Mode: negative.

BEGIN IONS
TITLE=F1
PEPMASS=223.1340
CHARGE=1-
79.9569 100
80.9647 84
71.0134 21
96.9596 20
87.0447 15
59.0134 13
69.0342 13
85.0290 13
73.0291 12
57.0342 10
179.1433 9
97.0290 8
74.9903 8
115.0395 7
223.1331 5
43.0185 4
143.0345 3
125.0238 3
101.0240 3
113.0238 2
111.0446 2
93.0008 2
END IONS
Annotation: Ion C13H19O3-, likely [M-H]- of C13H20O3; structure open. Much of the strong signal is not assigned to this ion. The spectrum may be mixed. Observed at 123 s. Collision energy 35.

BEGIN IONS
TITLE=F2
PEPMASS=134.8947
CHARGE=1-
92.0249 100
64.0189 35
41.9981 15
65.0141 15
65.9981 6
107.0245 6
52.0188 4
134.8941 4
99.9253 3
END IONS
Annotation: Formula: undetermined. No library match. The spectrum may be mixed. Observed at 137 s. Collision energy 35.

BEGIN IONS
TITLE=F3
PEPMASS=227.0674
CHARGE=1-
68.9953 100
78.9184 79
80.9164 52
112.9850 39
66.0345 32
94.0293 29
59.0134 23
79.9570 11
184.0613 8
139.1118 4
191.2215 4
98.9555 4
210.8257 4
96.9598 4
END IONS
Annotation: Composition C9H11N2O5-; not identified further. Much of the strong signal is not assigned to this ion. Observed at 153 s. Collision energy 35.

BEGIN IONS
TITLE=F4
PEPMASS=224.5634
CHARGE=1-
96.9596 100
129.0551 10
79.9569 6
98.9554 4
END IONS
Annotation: Likely inorganic or metal-containing ion. The spectrum may be mixed. Observed at 123 s. Collision energy 35.

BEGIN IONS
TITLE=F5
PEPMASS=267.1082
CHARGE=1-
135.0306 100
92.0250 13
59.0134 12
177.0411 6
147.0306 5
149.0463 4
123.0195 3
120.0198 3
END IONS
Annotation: Composition C10H19O8-; not identified further. This scan alone may not settle the call. The spectrum may be mixed. Observed at 209 s. Collision energy 35.

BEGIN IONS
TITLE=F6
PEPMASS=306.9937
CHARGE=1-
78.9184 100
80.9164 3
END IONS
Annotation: Best ion formula, uncertain: C9H12BrN2O5-. Observed at 154 s. Collision energy 35.
Peak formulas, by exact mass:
78.9184 Br-

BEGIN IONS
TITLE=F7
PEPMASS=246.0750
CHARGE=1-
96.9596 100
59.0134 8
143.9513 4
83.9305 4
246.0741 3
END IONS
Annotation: Likely inorganic or metal-containing ion. Observed at 127 s. Collision energy 35.

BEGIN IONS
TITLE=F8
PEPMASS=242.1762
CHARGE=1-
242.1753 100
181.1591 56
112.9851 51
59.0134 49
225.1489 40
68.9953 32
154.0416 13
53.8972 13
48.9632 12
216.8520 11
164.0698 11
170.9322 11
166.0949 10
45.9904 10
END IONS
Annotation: Composition C13H24NO3-; not identified further. This scan alone may not settle the call. Observed at 183 s. Collision energy 35.

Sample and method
Organism: Homo sapiens
MS platform: Thermo Orbitrap Fusion Lumos Tribrid
Sample metadata: treatment: CD19 CAR T cell therapy; time: day 28 after CAR T infusion; material: bone marrow serum; clinical group: leukemia, short-term responder to CD19 CAR T therapy; method: HILIC negative; outcome: Short term responders
Study: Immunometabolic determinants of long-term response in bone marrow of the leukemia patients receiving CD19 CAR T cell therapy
